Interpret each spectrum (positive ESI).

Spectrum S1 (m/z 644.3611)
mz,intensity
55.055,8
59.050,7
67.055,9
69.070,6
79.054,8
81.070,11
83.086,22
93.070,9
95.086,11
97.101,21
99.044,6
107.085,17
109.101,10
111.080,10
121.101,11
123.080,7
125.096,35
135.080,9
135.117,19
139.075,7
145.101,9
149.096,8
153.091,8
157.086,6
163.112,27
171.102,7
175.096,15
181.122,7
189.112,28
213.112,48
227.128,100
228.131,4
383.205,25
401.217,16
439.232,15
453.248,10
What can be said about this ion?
By mass alone: 171.102 C9H15O3+, 163.112 C11H15O+, 157.086 C8H13O3+, 149.096 C10H13O+, 145.101 C11H13+, 135.117 C10H15+, 111.080 C7H11O+, 109.101 C8H13+, 107.085 C8H11+, 99.044 C5H7O2+, 97.101 C7H13+, 95.086 C7H11+, 93.070 C7H9+, 83.086 C6H11+, 81.070 C6H9+, 79.054 C6H7+, 69.070 C5H9+, 67.055 C5H7+, 59.050 C3H7O+, 55.055 C4H7+. Tentative formulas, best first: C32H54NO12+ 0.18. Retention time: 5.8 min.

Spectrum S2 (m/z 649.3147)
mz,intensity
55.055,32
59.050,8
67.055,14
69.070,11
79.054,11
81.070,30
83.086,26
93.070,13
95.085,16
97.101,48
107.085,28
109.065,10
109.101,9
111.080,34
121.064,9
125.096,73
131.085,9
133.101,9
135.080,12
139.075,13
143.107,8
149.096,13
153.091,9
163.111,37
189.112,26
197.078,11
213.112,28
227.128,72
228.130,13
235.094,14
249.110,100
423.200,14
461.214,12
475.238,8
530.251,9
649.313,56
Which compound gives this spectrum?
By mass alone: 163.111 C11H15O+, 153.091 C9H13O2+, 149.096 C10H13O+, 143.107 C8H15O2+, 139.075 C8H11O2+, 131.085 C10H11+, 121.064 C8H9O+, 111.080 C7H11O+, 109.101 C8H13+, 109.065 C7H9O+, 107.085 C8H11+, 97.101 C7H13+, 95.085 C7H11+, 93.070 C7H9+, 83.086 C6H11+, 81.070 C6H9+, 79.054 C6H7+, 69.070 C5H9+, 67.055 C5H7+, 59.050 C3H7O+, 55.055 C4H7+. Retention time: 5.8 min.

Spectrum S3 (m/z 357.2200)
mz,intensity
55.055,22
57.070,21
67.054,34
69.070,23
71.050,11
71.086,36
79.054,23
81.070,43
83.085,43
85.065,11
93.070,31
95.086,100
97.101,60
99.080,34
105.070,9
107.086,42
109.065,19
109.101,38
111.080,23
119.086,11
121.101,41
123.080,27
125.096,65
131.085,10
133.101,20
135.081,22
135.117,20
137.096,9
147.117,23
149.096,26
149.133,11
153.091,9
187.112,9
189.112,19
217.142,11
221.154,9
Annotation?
Tentative formulas, best first: C26H29O+ 0.65; C18H33N2O3S+ 0.14. Under C26H29O+: fragment formulas: 187.112 C13H15O+, 149.133 C11H17+, 149.096 C10H13O+, 147.117 C11H15+, 137.096 C9H13O+, 135.117 C10H15+, 131.085 C10H11+, 119.086 C9H11+, 111.080 C7H11O+, 109.101 C8H13+, 109.065 C7H9O+, 107.086 C8H11+, 105.070 C8H9+, 99.080 C6H11O+, 97.101 C7H13+, 95.086 C7H11+, 93.070 C7H9+, 85.065 C5H9O+, 83.085 C6H11+, 81.070 C6H9+, 79.054 C6H7+, 71.086 C5H11+, 71.050 C4H7O+, 69.070 C5H9+, 67.054 C5H7+, 57.070 C4H9+, 55.055 C4H7+. Retention time: 5.8 min.

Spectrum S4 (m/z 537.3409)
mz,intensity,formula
55.055,32,C4H7+
67.054,35,C5H7+
69.070,17,C5H9+
71.086,16,C5H11+
79.054,23,C6H7+
81.070,43,C6H9+
83.086,36,C6H11+
85.065,16,C5H9O+
93.070,37,C7H9+
95.085,57,C7H11+
97.065,20,C6H9O+
97.101,77,C7H13+
99.080,20,C6H11O+
105.070,16,C8H9+
107.085,62,C8H11+
109.065,20,C7H9O+
109.101,27,C8H13+
111.081,26,C7H11O+
119.085,22,C9H11+
121.101,18,
123.080,30,
125.096,100,
133.101,30,
135.080,22,
141.091,23,C8H13O2+
145.101,20,C11H13+
147.117,17,C11H15+
149.096,38,C10H13O+
153.091,19,C9H13O2+
163.112,20,C11H15O+
189.112,59,C9H17O4+
227.128,47,C12H19O4+
245.138,22,C12H21O5+
275.200,70,C18H27O2+
293.210,27,C18H29O3+
537.333,32,
Annotation?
The ion is C30H49O8+. This scan alone may not settle the call. Retention time: 5.7 min.

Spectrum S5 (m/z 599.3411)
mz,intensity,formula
55.055,26,C4H7+
67.055,21,C5H7+
69.034,9,C4H5O+
69.070,19,C5H9+
79.054,19,C6H7+
81.070,26,C6H9+
83.049,9,C5H7O+
83.086,25,C6H11+
93.070,24,C7H9+
95.086,11,C7H11+
97.065,9,C6H9O+
97.101,84,C7H13+
107.085,34,C8H11+
109.101,9,C8H13+
111.080,6,C7H11O+
111.117,5,C8H15+
119.086,6,C9H11+
121.101,40,
123.080,7,
125.096,100,
135.081,12,
139.112,40,C9H15O+
143.107,6,C8H15O2+
149.096,9,C10H13O+
153.091,24,C9H13O2+
167.107,7,C10H15O2+
171.102,14,C9H15O3+
185.117,3,
189.112,56,C9H17O4+
203.128,30,C10H19O4+
227.127,40,C12H19O4+
241.144,15,C13H21O4+
245.138,10,C12H21O5+
397.222,10,C21H33O7+
411.238,17,C22H35O7+
599.340,7,C31H51O11+ precursor
What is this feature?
Best ion formula, uncertain: C31H51O11+. Retention time: 5.8 min.

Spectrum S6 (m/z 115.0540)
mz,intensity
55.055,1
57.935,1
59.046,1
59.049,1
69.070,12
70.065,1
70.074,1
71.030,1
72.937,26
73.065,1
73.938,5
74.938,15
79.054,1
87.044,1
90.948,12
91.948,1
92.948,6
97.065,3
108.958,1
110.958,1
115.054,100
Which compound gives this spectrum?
Best ion formula, uncertain: C9H7+. This ion alone may not settle the call. Retention time: 5.7 min.

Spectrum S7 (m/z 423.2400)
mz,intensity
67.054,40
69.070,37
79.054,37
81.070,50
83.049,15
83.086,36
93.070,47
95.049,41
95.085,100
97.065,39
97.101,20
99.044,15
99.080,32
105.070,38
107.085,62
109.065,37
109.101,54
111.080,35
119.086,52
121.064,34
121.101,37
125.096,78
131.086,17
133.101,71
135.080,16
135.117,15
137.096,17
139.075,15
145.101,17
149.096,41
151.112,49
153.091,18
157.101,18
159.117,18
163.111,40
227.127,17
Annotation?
Tentative formulas, best first: C20H39O7S+ 0.81. If right, neutral C20H38O7S, [M+H]+. Under C20H39O7S+: main product ions: 227.127 C12H19O4+, 163.111 C11H15O+, 159.117 C12H15+, 157.101 C12H13+, 153.091 C9H13O2+, 151.112 C10H15O+, 149.096 C10H13O+, 145.101 C11H13+, 139.075 C8H11O2+, 137.096 C9H13O+, 135.117 C10H15+, 131.086 C10H11+, 121.064 C8H9O+, 119.086 C9H11+, 111.080 C7H11O+, 109.101 C8H13+, 109.065 C7H9O+, 107.085 C8H11+, 105.070 C8H9+, 99.080 C6H11O+, 99.044 C5H7O2+, 97.101 C7H13+, 97.065 C6H9O+, 95.085 C7H11+, 95.049 C6H7O+, 93.070 C7H9+, 83.086 C6H11+, 83.049 C5H7O+, 81.070 C6H9+, 79.054 C6H7+, 69.070 C5H9+, 67.054 C5H7+. Retention time: 5.7 min.

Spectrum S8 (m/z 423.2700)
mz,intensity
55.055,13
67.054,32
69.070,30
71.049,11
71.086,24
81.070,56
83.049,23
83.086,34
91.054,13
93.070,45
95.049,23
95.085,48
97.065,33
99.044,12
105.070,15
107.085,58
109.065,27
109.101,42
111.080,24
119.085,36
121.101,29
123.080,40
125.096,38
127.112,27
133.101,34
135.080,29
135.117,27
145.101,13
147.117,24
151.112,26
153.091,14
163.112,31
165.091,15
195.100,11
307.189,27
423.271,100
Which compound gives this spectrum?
By mass alone: 165.091 C10H13O2+, 163.112 C11H15O+, 153.091 C9H13O2+, 147.117 C11H15+, 145.101 C11H13+, 135.117 C10H15+, 127.112 C8H15O+, 119.085 C9H11+, 111.080 C7H11O+, 109.101 C8H13+, 109.065 C7H9O+, 107.085 C8H11+, 105.070 C8H9+, 99.044 C5H7O2+, 97.065 C6H9O+, 95.085 C7H11+, 95.049 C6H7O+, 93.070 C7H9+, 91.054 C7H7+, 83.086 C6H11+, 83.049 C5H7O+, 81.070 C6H9+, 71.086 C5H11+, 71.049 C4H7O+, 69.070 C5H9+, 67.054 C5H7+. Often a marker: 91.054 (benzyl or tropylium); isomers are possible. Tentative formulas, best first: C19H39N2O8+ 0.13. Retention time: 5.8 min.

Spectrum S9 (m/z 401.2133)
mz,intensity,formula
55.055,35,C4H7+
67.055,20,C5H7+
69.034,5,C4H5O+
69.070,23,C5H9+
71.086,4,
79.054,13,C6H7+
81.070,18,C6H9+
83.049,9,C5H7O+
83.086,100,C6H11+
93.070,12,C7H9+
95.086,15,C7H11+
97.065,4,C6H9O+
97.101,59,C7H13+
105.070,4,
107.085,22,C8H11+
109.065,4,
109.101,17,C8H13+
110.105,5,
111.080,40,C7H11O+
121.101,10,
123.080,7,
125.096,68,
129.091,11,C7H13O2+
133.101,4,
135.081,10,
139.075,9,C8H11O2+
149.096,5,C10H13O+
151.075,3,
157.086,17,C8H13O3+
163.111,4,
171.101,9,C9H15O3+
175.096,36,C8H15O4+
189.112,36,C9H17O4+
213.112,16,C11H17O4+
227.127,21,C12H19O4+
383.210,4,
Annotation?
Best ion formula, uncertain: C18H34NaO8+. This ion alone may not settle the call. Retention time: 5.8 min.

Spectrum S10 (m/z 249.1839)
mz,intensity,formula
56.965,13,
67.055,16,C5H7+
69.070,11,C5H9+
71.086,11,C5H11+
79.054,12,C6H7+
81.070,26,C6H9+
93.070,24,C7H9+
95.049,13,C6H7O+
95.086,24,C7H11+
99.080,13,C6H11O+
105.070,17,C8H9+
107.085,30,C8H11+
109.065,15,C7H9O+
109.101,21,C8H13+
119.085,20,C9H11+
121.065,15,C8H9O+
121.101,18,
123.080,17,
133.101,21,
135.080,11,
145.101,11,C11H13+
147.117,20,C11H15+
149.096,11,C10H13O+
151.076,11,C9H11O2+ (loss of C7H14)
151.112,10,C10H15O+ (loss of C6H10O)
161.096,13,C11H13O+ (loss of C5H12O)
163.112,39,C11H15O+ (loss of C5H10O)
171.116,10,C13H15+ (loss of C3H10O2)
179.001,15,
189.127,20,C13H17O+ (loss of C3H8O)
191.107,11,C12H15O2+ (loss of C4H10)
197.012,100,
215.022,32,
231.138,15,
231.174,10,C16H23O+ (loss of H2O)
249.185,64,C16H25O2+ precursor
What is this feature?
Best ion formula, uncertain: C16H25O2+. Retention time: 5.8 min.

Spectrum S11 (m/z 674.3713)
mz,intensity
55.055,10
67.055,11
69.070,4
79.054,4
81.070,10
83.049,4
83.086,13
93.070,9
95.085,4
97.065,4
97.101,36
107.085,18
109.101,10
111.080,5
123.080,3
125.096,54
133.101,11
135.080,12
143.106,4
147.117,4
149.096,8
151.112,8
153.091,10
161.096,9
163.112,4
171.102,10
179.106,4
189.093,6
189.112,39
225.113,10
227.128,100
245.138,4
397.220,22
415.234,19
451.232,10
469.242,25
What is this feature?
By mass alone: 171.102 C9H15O3+, 151.112 C10H15O+, 149.096 C10H13O+, 109.101 C8H13+, 107.085 C8H11+, 97.101 C7H13+, 93.070 C7H9+, 83.086 C6H11+, 81.070 C6H9+, 67.055 C5H7+. Retention time: 5.7 min.

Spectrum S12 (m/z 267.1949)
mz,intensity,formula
67.054,32,C5H7+
69.070,18,C5H9+
71.049,17,C4H7O+
71.086,64,C5H11+
79.054,24,C6H7+
81.070,64,C6H9+
83.086,18,C6H11+
85.065,21,C5H9O+
91.054,21,C7H7+
93.070,31,C7H9+
95.049,20,C6H7O+
95.085,58,C7H11+
99.044,21,C5H7O2+
99.080,50,C6H11O+
105.033,24,C7H5O+
105.070,21,C8H9+
107.085,41,C8H11+
109.065,26,C7H9O+
109.101,39,C8H13+
119.086,32,C9H11+
121.101,37,
123.080,41,
133.101,31,
137.096,27,C9H13O+
145.101,18,C11H13+
147.117,19,C11H15+
149.096,21,C10H13O+
151.111,36,C10H15O+
171.117,18,C13H15+ (loss of C3H12O3)
181.122,19,C11H17O2+ (loss of C5H10O)
197.012,100,
209.118,39,C12H17O3+ (loss of C4H10)
215.021,31,
225.185,18,C14H25O2+ (loss of C2H2O)
249.185,49,C16H25O2+ (loss of H2O)
267.194,80,C16H27O3+ precursor
Best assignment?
Best ion formula, uncertain: C16H27O3+. Retention time: 5.8 min.

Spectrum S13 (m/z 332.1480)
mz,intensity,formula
67.054,26,C5H7+
69.070,30,C5H9+
71.049,29,C4H7O+
71.086,31,C5H11+
81.070,71,C6H9+
83.049,24,C5H7O+
93.070,41,C7H9+
95.049,31,C6H7O+
95.086,100,C7H11+
99.044,29,C5H7O2+
99.081,22,C6H11O+
105.070,68,C8H9+
107.085,81,C8H11+
109.065,37,C7H9O+
109.101,30,C8H13+
111.081,23,C7H11O+
119.085,33,C9H11+
121.064,35,C8H9O+
121.101,21,
123.080,68,
125.096,36,
131.085,36,C10H11+
133.101,35,
135.080,31,
145.101,38,C11H13+
147.080,26,C10H11O+
147.117,23,C11H15+
149.096,30,C10H13O+
151.111,23,C10H15O+
157.101,24,C12H13+
161.096,35,C11H13O+
163.112,26,C11H15O+
171.116,35,C13H15+
175.112,23,C12H15O+
197.013,21,
313.217,27,
Identity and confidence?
Best ion formula, uncertain: C18H22NO5+. This scan alone may not settle the call. Retention time: 5.8 min.

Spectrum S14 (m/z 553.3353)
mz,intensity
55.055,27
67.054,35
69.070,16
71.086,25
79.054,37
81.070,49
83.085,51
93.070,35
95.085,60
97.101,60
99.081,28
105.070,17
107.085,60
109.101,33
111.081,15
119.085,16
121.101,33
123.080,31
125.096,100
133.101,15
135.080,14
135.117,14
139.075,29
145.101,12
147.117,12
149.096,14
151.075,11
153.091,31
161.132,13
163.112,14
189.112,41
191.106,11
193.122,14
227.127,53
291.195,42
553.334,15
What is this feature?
Tentative formulas, best first: C30H49O9+ 0.51. Under C30H49O9+: peaks explained: 291.195 C18H27O3+, 227.127 C12H19O4+, 193.122 C12H17O2+, 191.106 C12H15O2+, 189.112 C9H17O4+, 163.112 C11H15O+, 161.132 C12H17+, 153.091 C9H13O2+, 151.075 C9H11O2+, 149.096 C10H13O+, 147.117 C11H15+, 145.101 C11H13+, 139.075 C8H11O2+, 135.117 C10H15+, 119.085 C9H11+, 111.081 C7H11O+, 109.101 C8H13+, 107.085 C8H11+, 105.070 C8H9+, 99.081 C6H11O+, 97.101 C7H13+, 95.085 C7H11+, 93.070 C7H9+, 83.085 C6H11+, 81.070 C6H9+, 79.054 C6H7+, 71.086 C5H11+, 69.070 C5H9+, 67.054 C5H7+, 55.055 C4H7+. Retention time: 5.8 min.

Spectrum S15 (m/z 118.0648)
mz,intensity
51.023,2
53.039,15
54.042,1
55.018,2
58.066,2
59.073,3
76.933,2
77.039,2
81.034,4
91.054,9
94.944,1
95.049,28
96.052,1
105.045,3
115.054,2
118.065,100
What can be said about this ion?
Best ion formula, uncertain: C8H8N+. Retention time: 5.8 min.

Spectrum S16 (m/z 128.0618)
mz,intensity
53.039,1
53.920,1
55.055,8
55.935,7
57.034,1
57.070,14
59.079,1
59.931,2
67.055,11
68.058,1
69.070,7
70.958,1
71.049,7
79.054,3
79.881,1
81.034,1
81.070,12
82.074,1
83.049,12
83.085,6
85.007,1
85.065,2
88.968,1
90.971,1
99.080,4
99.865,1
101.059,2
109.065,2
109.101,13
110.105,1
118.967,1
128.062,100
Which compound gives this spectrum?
By mass alone: 67.055 C5H7+. Retention time: 5.8 min.

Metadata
Organism: Homo sapiens
Mass spectrometer: Q Exactive
Sample metadata: material: stool; time: visit 1; method: C18 reverse phase, positive mode, Q Exactive; treatment: sleep restriction/sleep loss; extract: ethanol-water (9:1)
Data set: ONR Primary - Stool
